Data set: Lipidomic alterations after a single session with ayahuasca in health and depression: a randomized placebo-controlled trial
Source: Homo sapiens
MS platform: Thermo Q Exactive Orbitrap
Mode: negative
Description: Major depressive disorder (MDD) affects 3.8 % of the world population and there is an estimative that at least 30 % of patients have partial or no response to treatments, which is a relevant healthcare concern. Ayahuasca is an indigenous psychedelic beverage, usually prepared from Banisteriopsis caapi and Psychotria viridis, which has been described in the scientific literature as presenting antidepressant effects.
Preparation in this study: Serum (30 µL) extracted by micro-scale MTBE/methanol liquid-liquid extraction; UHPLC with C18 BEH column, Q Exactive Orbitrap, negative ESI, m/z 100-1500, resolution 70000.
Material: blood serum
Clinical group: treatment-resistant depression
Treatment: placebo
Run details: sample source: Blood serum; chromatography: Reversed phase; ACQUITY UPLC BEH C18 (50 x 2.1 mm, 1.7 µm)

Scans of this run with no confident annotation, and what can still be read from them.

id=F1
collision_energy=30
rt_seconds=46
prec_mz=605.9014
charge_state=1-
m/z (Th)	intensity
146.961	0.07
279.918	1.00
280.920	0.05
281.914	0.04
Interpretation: Reads as inorganic or metal-containing ion. (p = 0.80)

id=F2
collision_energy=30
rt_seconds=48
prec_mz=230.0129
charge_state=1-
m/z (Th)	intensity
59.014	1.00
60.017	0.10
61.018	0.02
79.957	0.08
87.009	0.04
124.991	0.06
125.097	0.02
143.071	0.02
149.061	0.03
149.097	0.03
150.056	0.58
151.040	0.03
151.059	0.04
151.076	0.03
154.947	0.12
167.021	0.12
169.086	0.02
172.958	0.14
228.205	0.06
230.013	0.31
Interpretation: Likely formula C8H9NO5S ([M-H]-, ion C8H8NO5S-). (p = 0.79).
Candidates for C8H9NO5S [M-H]-, with the chance of each: 0.21 Paracetamol sulfate, CC(=O)Nc1ccc(OS(=O)(=O)O)cc1 | 0.11 Benzeneacetamide-4-O-sulphate, NC(=O)Cc1ccc(OS(=O)(=O)O)cc1 | 0.07 3-acetamido-5-hydroxybenzenesulfonic acid, CC(=O)Nc1cc(O)cc(S(=O)(=O)O)c1 | 0.61 other
Peak assignments: 230.013 precursor | 150.056 C8H8NO2- (loss of SO3) | 124.991 C2H5O4S- | 59.014 C2H3O2-

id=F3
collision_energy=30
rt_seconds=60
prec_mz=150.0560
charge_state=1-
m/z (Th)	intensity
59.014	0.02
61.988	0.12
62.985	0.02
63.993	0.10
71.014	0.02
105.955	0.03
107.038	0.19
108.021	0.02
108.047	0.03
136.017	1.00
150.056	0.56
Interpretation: Ion formula C8H8NO2-; adduct and structure open. Some main peaks are unassigned, so the spectrum may be mixed.

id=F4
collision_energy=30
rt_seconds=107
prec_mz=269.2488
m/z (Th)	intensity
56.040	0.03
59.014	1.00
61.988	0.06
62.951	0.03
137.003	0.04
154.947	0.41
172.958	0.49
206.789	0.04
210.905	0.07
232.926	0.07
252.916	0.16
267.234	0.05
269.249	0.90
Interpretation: Tentative composition C17H33O2-. The spectrum may be mixed.

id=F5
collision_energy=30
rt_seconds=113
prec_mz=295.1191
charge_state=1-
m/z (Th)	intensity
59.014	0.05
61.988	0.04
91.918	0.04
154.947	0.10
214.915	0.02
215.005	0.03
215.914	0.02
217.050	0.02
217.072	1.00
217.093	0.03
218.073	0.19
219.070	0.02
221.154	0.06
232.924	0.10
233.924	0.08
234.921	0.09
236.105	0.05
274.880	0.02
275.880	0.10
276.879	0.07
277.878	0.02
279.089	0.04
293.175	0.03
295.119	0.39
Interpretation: Precursor loses C6H6 to 217.072. Tentative formulas, best first: C15H19O6- (score 0.58, explains 26%). The first would be C15H20O6 as [M-H]-. Under C15H19O6-: assigned ions: 217.072 C9H13O6-, 59.014 C2H3O2-.

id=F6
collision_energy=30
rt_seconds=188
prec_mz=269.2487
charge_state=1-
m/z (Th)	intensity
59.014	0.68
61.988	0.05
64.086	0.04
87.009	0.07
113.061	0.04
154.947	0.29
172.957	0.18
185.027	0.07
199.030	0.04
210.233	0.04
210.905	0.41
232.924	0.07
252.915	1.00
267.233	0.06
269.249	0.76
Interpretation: Likely formula C17H34O2 ([M-H]-, ion C17H33O2-).

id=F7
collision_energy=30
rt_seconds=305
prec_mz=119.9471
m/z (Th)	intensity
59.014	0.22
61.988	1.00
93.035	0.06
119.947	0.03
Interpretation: Unknown.

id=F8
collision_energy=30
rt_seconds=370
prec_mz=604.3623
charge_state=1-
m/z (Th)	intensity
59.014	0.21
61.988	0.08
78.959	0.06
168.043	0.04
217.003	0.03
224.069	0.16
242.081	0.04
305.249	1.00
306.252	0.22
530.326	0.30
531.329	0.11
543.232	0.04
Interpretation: Likely formula C28H52NO7P ([M+CH3COO]-, ion C30H55NO9P-). Class: Glycerophospholipids. (p = 0.83).
Peak assignments: 530.326 C27H49NO7P- (loss of C3H6O2) | 305.249 C20H33O2- | 224.069 C7H15NO5P- | 168.043 C4H11NO4P- | 78.959 O3P- | 59.014 C2H3O2-

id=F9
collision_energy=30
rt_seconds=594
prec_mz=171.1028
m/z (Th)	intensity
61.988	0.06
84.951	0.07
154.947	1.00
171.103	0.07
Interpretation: Tentative composition C9H15O3-. Some main peaks are unassigned, so the spectrum may be mixed. The spectrum may be mixed.
